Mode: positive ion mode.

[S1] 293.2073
above 70% of base peak: [74.097 [C4H12N+]]
10-30%: [57.071 [C4H9+] / 247.108 / 249.124 / 275.102 / 275.138]
below 10%: [97.028 [C5H5O2+] / 131.086 [C10H11+] / 149.023 / 159.080 [C11H11O+] / 170.082 / 204.102 / 219.114 / 221.037 / 221.058 / 229.094 / 233.092 / 275.068]
Assignment: Ion formula probably C13H29N2O5+. This ion alone may not settle the call. Confidence 0.74. Retention 74 s.

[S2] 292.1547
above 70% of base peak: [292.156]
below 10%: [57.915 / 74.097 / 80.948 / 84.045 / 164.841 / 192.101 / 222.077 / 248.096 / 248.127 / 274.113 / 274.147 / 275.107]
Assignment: Ion formula C16H22NO4+; adduct and structure open. A better scan would help confirm this. Retention 58 s.

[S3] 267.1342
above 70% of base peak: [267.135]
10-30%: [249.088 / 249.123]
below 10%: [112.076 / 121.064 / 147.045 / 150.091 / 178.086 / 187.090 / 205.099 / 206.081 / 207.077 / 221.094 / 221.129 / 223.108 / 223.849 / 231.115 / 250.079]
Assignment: Ion formula probably C13H19N2O4+. Retention 74 s.

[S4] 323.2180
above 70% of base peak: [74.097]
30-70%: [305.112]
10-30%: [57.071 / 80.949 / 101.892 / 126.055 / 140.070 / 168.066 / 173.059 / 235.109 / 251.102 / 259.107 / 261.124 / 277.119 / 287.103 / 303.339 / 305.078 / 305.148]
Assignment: Low-mass fragments fit 74.097 C4H12N+. Retention 60 s.

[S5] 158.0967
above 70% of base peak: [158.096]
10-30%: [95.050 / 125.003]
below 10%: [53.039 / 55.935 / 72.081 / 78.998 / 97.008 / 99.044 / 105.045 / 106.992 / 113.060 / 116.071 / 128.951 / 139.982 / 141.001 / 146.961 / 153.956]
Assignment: Not annotated. Retention 60 s.

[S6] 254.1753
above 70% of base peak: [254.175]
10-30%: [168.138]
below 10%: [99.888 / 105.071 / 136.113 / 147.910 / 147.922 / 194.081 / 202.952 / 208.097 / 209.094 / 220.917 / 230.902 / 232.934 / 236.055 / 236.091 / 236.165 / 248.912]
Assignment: Ion formula probably C14H24NO3+. This ion alone may not settle the call. Retention 73 s.

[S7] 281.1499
above 70% of base peak: [281.150 [precursor]]
30-70%: [245.129 [C14H17N2O2+ loss of 2 H2O] / 263.139]
below 10%: [123.079 / 151.087 / 219.112 / 221.092 / 221.128 / 235.108 [C12H15N2O3+ loss of C2H6O] / 245.099 / 245.158 / 263.103 / 264.086 / 267.000]
Assignment: Ion formula C14H21N2O4+; adduct and structure open. A better scan would help confirm this. Confidence 0.93. Retention 69 s.

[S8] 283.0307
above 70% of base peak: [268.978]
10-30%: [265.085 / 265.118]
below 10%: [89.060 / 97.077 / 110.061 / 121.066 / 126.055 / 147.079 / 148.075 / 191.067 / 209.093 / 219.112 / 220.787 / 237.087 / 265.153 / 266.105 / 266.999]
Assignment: No annotation. Retention 73 s.

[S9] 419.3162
above 70% of base peak: [71.086 [C5H11+] / 149.023 [C8H5O3+]]
30-70%: [57.071 [C4H9+] / 85.102 [C6H13+]]
10-30%: [74.097]
below 10%: [92.951 / 337.270 / 354.039 / 401.088]
Assignment: C26H43O4+; most likely C26H42O4 as [M+H]+. No structure assigned. Class: Benzene and substituted derivatives. Confidence 0.97. Retention 60 s.
Candidates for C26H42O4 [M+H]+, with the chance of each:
- Diisononyl phthalate, CC(C)CCCCCCOC(=O)c1ccccc1C(=O)OCCCCCCC(C)C (0.30)
- Bis(3,5,5-trimethylhexyl) phthalate, CC(CCOC(=O)c1ccccc1C(=O)OCCC(C)CC(C)(C)C)CC(C)(C)C (0.05)
- bis(2,4-dimethylheptyl) benzene-1,2-dicarboxylate, CCCC(C)CC(C)COC(=O)c1ccccc1C(=O)OCC(C)CC(C)CCC (0.03)
- none of these (0.62)

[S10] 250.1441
above 70% of base peak: [250.144 [precursor]]
below 10%: [83.049 [C5H7O+] / 84.045 [C4H6NO+] / 111.045 [C6H7O2+] / 113.060 [C6H9O2+] / 126.055 [C6H8NO2+] / 128.071 [C6H10NO2+] / 138.055 [C7H8NO2+] / 162.092 [C10H12NO+ loss of C4H8O2] / 176.108 [C11H14NO+ loss of C3H6O2] / 190.123 [C12H16NO+ loss of C2H4O2] / 204.066 / 204.101 / 206.119 [C12H16NO2+ loss of C2H4O] / 227.035 / 232.094 / 232.134 [C14H18NO2+ loss of H2O] / 244.950]
Assignment: Ion formula C14H20NO3+; adduct and structure open. Confidence 0.95. Retention 57 s.

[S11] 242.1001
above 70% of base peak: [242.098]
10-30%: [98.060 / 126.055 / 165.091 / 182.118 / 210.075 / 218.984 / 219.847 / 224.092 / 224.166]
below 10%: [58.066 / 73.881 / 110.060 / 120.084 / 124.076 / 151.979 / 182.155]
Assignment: Neutral losses: CH4O to 210.075. Low-mass fragments fit 98.060 C5H8NO+, 58.066 C3H8N+. Retention 60 s.

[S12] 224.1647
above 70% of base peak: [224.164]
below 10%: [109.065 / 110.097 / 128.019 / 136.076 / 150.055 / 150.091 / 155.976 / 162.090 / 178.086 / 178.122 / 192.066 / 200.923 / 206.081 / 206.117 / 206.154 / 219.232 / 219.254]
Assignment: Ion formula probably C13H22NO2+. A better scan would help confirm this. Retention 70 s.

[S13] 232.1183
above 70% of base peak: [208.955]
30-70%: [83.050 [C5H7O+] / 111.044 [C6H7O2+]]
10-30%: [60.045 [C2H6NO+] / 84.045 [C4H6NO+] / 85.029 [C4H5O2+] / 86.060 [C4H8NO+] / 95.049 [C6H7O+] / 97.065 [C6H9O+] / 98.060 [C5H8NO+] / 110.060 [C6H8NO+] / 126.055 [C6H8NO2+] / 128.070 [C6H10NO2+] / 129.054 [C6H9O3+] / 140.070 [C7H10NO2+ loss of C3H8O3] / 154.050 [C7H8NO3+ loss of C3H10O2] / 155.070 / 174.127]
Assignment: Ion formula probably C10H18NO5+. This spectrum alone may not be enough to confirm it. Confidence 0.74. Retention 62 s.

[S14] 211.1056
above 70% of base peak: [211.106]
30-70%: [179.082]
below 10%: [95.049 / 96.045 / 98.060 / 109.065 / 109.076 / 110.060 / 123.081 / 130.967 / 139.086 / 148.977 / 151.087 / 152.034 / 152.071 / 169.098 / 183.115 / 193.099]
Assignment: Ion formula C8H16N2NaO3+; adduct and structure open. This ion alone may not settle the call. Retention 63 s.

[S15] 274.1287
above 70% of base peak: [74.061 [C3H8NO+] / 88.076 [C4H10NO+]]
30-70%: [56.050 [C3H6N+] / 151.039 / 183.066 [C9H11O4+ loss of C3H9NO2]]
10-30%: [65.965 / 84.045 [C4H6NO+] / 94.013 [CH4NO4+] / 95.050 [C6H7O+] / 111.045 [C6H7O2+] / 136.113 [C9H14N+] / 167.033 / 178.086 / 179.071 [C10H11O3+ loss of C2H9NO3] / 192.066 [C10H10NO3+ loss of C2H10O3] / 206.080 / 232.138 / 256.118 [C12H18NO5+ loss of H2O]]
Assignment: C12H20NO6+; most likely C12H19NO6 as [M+H]+. No structure assigned. Confidence 0.82. Retention 76 s.

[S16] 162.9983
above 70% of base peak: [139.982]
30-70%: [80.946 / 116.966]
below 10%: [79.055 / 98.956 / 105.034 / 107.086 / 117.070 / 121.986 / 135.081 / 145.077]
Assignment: Likely inorganic or metal-containing ion. Confidence 0.80. Retention 70 s.

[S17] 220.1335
above 70% of base peak: [220.133 [precursor]]
10-30%: [111.044 [C6H7O2+] / 128.071 [C6H10NO2+ loss of C7H8] / 170.082]
below 10%: [60.045 [C2H6NO+] / 68.050 [C4H6N+] / 83.049 [C5H7O+] / 84.045 [C4H6NO+] / 101.059 [C5H9O2+] / 110.060 [C6H8NO+] / 126.055 [C6H8NO2+ loss of C7H10] / 131.048 / 160.074 / 174.091 / 174.127 [C12H16N+ loss of CH2O2] / 188.091 / 202.122 / 203.081]
Assignment: C13H18NO2+; most likely C13H17NO2 as [M+H]+. No structure assigned. Confidence 0.78. Retention 68 s.

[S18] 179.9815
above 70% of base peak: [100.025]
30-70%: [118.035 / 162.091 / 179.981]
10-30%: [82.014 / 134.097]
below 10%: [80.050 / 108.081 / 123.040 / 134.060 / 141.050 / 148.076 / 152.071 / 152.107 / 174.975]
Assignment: Neutral losses: SO3 to 100.025. Retention 57 s.

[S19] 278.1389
above 70% of base peak: [278.140 [precursor]]
below 10%: [69.985 / 69.989 / 83.050 [C5H7O+] / 85.029 [C4H5O2+] / 110.061 [C6H8NO+] / 111.045 [C6H7O2+] / 118.086 [C5H12NO2+] / 128.071 [C6H10NO2+] / 129.055 [C6H9O3+] / 163.087 / 216.140 / 218.116 / 232.096 / 232.133 [C14H18NO2+ loss of CH2O2] / 250.107 / 260.129 [C15H18NO3+ loss of H2O]]
Assignment: Ion formula C15H20NO4+; adduct and structure open. Confidence 0.98. Retention 74 s.

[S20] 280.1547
above 70% of base peak: [280.155 [precursor]]
below 10%: [69.034 [C4H5O+] / 81.070 [C6H9+] / 86.061 [C4H8NO+] / 150.091 [C9H12NO+] / 162.091 [C10H12NO+] / 164.920 / 176.107 [C11H14NO+] / 192.102 / 194.118 [C11H16NO2+ loss of C4H6O2] / 219.788 / 220.134 [C13H18NO2+ loss of C2H4O2] / 234.074 / 234.150 [C14H20NO2+ loss of CH2O2] / 262.074 / 262.110 / 262.145 [C15H20NO3+ loss of H2O] / 263.099]
Assignment: Ion formula probably C15H22NO4+. Confidence 0.83. Retention 58 s.

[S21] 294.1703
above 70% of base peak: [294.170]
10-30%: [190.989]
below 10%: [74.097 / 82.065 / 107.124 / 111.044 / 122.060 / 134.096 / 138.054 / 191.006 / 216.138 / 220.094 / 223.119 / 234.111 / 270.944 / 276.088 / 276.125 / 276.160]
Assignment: Ion formula probably C16H24NO4+. A better scan would help confirm this. Retention 64 s.

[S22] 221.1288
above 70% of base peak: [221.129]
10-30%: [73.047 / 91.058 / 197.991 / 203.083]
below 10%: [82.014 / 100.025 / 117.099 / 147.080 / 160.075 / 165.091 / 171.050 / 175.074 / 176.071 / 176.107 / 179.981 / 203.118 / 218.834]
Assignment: Ion formula probably C12H17N2O2+. Retention 66 s.

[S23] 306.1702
above 70% of base peak: [306.171 [precursor]]
below 10%: [81.111 / 87.044 [C4H7O2+] / 96.081 [C6H10N+] / 130.086 [C6H12NO2+] / 246.114 / 256.023 / 262.145 [C15H20NO3+ loss of C2H4O] / 274.144 [C16H20NO3+ loss of CH4O] / 299.824 / 303.328]
Assignment: C17H24NO4+; most likely C17H23NO4 as [M+H]+. No structure assigned. Confidence 0.72. Retention 70 s.
Candidates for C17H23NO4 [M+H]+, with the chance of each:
- COC(=O)C1=C(C)NC(C)=C(C(=O)OC)C1C1CC=CCC1 (0.14)
- none of these (0.86)

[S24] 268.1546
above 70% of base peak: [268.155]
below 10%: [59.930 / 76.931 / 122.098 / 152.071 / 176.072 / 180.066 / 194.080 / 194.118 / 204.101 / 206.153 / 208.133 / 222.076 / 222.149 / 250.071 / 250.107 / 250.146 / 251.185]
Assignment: Ion formula C14H22NO4+; adduct and structure open. Retention 68 s.

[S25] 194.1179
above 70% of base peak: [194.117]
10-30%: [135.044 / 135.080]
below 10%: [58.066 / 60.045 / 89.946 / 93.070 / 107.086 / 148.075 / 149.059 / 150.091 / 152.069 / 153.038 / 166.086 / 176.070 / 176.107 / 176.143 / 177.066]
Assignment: Neutral losses: C2H7N to 149.059, C3H9N to 135.044. Low-mass fragments fit 150.091 C9H12NO+, 107.086 C8H11+, 93.070 C7H9+, 60.045 C2H6NO+. Retention 58 s.

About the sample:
Source given for the study: environmental samples
Acquired on: Q Exactive HF
Study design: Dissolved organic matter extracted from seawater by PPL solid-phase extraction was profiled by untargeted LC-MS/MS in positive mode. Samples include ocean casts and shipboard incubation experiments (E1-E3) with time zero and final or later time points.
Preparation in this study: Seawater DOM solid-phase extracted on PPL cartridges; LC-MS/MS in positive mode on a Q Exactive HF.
Material: seawater dissolved organic matter
Method: LC-MS/MS positive mode, Q Exactive HF
Extract: PPL solid-phase extraction
Setting: ocean cast 12
Dataset: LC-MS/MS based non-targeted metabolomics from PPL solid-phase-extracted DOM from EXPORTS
Tags: DOM, LC-MS/MS
